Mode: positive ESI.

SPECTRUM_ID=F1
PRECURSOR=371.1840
133.0585 : 3%
159.0776 : 4%
161.0567 : 7%
161.0963 : 3%
162.0300 : 3%
180.1009 : 4%
199.0780 : 5%
219.0994 : 17% = C13H15O3+ (C9H12O2 lost)
235.2130 : 4%
241.1196 : 6% = C16H17O2+ (C6H10O3 lost)
242.1233 : 4%
245.1160 : 5% = C15H17O3+ (C7H10O2 lost)
257.1109 : 3%
268.1103 : 3%
269.1092 : 5%
283.1356 : 10%
325.1773 : 31% = C21H25O3+ (CH2O2 lost)
353.1734 : 62% = C22H25O4+ (H2O lost)
354.1744 : 7%
355.1858 : 4%
355.2628 : 5%
371.1854 : 100% = C22H27O5+ (precursor)
Call: Ion formula probably C22H27O5+. Eluted at 6.1 min.

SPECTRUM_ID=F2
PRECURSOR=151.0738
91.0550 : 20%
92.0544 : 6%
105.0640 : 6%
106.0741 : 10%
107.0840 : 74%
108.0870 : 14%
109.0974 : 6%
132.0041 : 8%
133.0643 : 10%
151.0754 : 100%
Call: Neutral losses: CO2 to 107.0840. Small ions: 107.0840 C8H11+. Eluted at 3.9 min.

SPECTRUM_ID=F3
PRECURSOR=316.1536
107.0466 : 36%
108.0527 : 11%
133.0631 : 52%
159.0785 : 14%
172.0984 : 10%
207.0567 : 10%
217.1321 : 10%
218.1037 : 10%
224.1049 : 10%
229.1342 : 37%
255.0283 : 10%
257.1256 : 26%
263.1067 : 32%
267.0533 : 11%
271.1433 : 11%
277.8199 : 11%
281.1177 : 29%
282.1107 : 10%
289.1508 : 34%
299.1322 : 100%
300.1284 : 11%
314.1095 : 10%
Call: Ion formula C18H22NO4+; adduct and structure open. Much of the strong signal is not assigned to this ion. Eluted at 4.0 min.

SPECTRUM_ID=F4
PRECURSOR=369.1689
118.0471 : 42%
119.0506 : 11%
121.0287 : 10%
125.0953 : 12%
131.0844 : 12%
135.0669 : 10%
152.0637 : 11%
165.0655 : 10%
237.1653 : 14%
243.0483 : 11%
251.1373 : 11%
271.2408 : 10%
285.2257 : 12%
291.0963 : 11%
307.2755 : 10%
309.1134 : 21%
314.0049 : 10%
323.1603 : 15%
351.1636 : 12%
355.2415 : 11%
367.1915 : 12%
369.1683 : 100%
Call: Neutral losses: CH2O2 to 323.1603. Small ions: 131.0844 C10H11+. Eluted at 5.4 min.

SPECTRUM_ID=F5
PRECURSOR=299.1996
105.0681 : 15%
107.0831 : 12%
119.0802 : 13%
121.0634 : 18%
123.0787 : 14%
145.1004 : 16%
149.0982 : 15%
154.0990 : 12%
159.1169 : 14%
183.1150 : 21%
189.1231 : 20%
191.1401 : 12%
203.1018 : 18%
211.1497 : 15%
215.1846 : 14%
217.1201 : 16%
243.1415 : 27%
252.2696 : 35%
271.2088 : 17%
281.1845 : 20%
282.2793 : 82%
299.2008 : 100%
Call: Ion formula probably C20H27O2+. Much of the strong signal is not assigned to this ion. Eluted at 5.7 min.

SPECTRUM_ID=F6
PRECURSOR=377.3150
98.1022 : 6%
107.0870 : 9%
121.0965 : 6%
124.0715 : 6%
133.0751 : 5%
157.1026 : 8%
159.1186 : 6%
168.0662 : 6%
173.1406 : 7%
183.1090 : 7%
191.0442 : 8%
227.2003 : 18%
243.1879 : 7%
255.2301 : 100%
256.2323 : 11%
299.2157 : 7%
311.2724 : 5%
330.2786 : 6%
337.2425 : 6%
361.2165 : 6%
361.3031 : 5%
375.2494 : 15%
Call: Ranked ion formulas (unconfirmed): C23H41N2O2+ (score 0.13, explains 39%). Eluted at 7.0 min.

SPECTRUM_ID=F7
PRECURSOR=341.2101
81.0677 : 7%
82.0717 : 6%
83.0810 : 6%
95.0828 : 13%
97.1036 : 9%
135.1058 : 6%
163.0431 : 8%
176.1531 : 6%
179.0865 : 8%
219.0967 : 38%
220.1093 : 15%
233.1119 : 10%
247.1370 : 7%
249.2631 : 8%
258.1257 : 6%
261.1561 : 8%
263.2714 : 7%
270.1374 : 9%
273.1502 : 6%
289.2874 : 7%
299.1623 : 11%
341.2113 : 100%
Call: Ion formula probably C22H29O3+. A better scan would help confirm this. Eluted at 7.4 min.

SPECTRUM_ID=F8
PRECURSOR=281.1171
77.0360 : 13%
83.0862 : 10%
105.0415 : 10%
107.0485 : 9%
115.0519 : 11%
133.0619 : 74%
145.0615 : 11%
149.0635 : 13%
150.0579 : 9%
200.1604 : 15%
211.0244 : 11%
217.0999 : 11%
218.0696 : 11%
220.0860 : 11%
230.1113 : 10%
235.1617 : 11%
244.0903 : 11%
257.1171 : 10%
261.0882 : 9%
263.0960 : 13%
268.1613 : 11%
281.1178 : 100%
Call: Neutral losses: CH2O2 + H2O to 217.0999. Eluted at 4.0 min.

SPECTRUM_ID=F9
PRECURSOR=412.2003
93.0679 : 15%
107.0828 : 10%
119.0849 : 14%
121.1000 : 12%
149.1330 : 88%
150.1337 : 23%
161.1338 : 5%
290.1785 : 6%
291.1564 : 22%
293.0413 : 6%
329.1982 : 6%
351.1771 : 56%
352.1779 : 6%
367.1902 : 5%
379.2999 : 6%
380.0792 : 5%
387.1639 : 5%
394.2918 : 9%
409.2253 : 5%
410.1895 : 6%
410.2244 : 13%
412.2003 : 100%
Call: Small ions: 121.1000 C9H13+, 119.0849 C9H11+. Eluted at 5.2 min.

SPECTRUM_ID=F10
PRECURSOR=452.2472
79.0541 : 11% = C6H7+
101.0532 : 8%
125.0927 : 10%
147.0808 : 9%
187.1521 : 10%
193.1219 : 31% = C12H17O2+
193.1613 : 10%
199.0612 : 8%
200.0726 : 8% = C9H14NO2S+
233.1497 : 17%
239.1522 : 8%
257.1574 : 10%
281.9382 : 8%
313.2187 : 34% = C18H33O2S+ (C6H5NO3 lost)
321.1709 : 13% = C15H29O5S+ (C9H9N lost)
322.1645 : 13%
331.2245 : 100% = C21H31O3+ (C3H7NO2S lost)
332.2252 : 19%
333.2410 : 9% = C21H33O3+ (C3H5NO2S lost)
393.2590 : 9% = C23H37O5+ (CHNS lost)
449.2278 : 12%
452.2443 : 87% = C24H38NO5S+ (precursor)
Call: Ion formula probably C24H38NO5S+. Eluted at 4.6 min.

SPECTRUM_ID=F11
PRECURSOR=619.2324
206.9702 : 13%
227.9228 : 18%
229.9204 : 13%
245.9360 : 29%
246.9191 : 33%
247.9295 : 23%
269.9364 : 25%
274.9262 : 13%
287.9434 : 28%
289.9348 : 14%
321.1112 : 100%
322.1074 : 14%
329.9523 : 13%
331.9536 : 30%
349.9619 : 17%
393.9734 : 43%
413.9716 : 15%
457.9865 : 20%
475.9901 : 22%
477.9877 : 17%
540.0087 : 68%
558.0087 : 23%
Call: Ion formula probably C36H36NaO8+. This ion alone may not settle the call. Much of the strong signal is not assigned to this ion. Eluted at 4.0 min.

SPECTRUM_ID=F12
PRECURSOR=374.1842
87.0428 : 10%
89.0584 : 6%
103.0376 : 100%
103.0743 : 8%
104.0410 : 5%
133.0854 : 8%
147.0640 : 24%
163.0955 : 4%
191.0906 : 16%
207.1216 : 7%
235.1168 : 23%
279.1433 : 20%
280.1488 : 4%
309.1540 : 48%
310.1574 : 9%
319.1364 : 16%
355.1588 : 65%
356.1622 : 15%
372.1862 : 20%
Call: Small ions: 133.0854 C6H13O3+, 103.0376 C4H7O3+, 89.0584 C4H9O2+, 87.0428 C4H7O2+. Eluted at 2.4 min.

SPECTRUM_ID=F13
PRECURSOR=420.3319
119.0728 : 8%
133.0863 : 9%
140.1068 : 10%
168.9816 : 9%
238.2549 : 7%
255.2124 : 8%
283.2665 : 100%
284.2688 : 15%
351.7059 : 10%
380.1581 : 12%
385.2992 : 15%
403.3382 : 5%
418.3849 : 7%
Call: Ion formula probably C22H46NO6+. Much of the strong signal is not assigned to this ion. Eluted at 7.5 min.

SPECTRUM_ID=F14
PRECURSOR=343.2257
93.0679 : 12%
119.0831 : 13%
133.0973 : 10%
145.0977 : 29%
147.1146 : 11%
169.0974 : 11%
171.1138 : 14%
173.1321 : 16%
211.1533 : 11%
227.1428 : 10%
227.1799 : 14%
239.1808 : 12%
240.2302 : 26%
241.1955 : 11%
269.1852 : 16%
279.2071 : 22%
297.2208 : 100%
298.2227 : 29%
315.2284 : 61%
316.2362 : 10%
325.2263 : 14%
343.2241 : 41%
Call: Ion formula C22H31O3+; adduct and structure open. A better scan would help confirm this. Eluted at 4.6 min.

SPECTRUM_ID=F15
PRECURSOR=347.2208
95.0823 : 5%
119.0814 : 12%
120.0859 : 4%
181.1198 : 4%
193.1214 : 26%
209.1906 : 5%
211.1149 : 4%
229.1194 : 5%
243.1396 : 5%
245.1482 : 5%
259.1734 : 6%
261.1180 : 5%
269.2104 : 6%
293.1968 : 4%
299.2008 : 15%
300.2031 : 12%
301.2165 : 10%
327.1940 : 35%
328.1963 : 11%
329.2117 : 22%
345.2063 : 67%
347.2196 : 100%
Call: Ion formula C21H31O4+; adduct and structure open. A better scan would help confirm this. Eluted at 6.0 min.

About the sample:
Organism or sample type: Homo sapiens
Acquired on: maXis impact HD
Preparation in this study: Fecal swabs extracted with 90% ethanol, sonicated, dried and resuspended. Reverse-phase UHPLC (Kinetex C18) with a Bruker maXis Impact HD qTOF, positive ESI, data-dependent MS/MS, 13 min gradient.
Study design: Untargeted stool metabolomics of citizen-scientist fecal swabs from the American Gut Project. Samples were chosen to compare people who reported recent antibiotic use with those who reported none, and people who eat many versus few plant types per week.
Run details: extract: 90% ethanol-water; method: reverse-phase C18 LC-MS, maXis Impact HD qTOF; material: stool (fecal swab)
Dataset: American Gut Phase 1 - Metabolomics
Keywords: human, stool, fecal, metabolome
